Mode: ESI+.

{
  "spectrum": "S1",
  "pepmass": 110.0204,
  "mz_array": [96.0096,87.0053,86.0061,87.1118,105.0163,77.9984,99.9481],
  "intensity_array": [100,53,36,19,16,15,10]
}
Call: Probably not a sample metabolite as such: magnesium adduct ion, MgC2H4N3O+. This scan alone may not settle the call. tR 10.5 min.

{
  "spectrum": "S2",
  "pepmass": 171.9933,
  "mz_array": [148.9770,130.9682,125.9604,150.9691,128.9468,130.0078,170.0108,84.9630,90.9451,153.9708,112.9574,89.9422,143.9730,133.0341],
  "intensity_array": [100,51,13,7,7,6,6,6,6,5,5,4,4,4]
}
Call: Likely inorganic or metal-containing ion. tR 10.5 min.

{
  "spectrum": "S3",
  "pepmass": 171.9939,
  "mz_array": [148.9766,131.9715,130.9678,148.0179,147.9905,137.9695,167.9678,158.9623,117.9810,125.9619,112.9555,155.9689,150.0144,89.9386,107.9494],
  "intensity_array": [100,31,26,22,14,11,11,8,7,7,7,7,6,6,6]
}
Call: Likely inorganic or metal-containing ion. This scan alone may not settle the call. tR 10.5 min.

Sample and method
Organism or sample type: Homo sapiens
Mass spectrometer: maXis
Study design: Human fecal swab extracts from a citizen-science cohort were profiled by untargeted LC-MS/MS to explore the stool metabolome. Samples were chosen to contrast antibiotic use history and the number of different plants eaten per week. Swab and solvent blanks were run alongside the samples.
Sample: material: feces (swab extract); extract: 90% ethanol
Project: AMG 500 09202016
Accession: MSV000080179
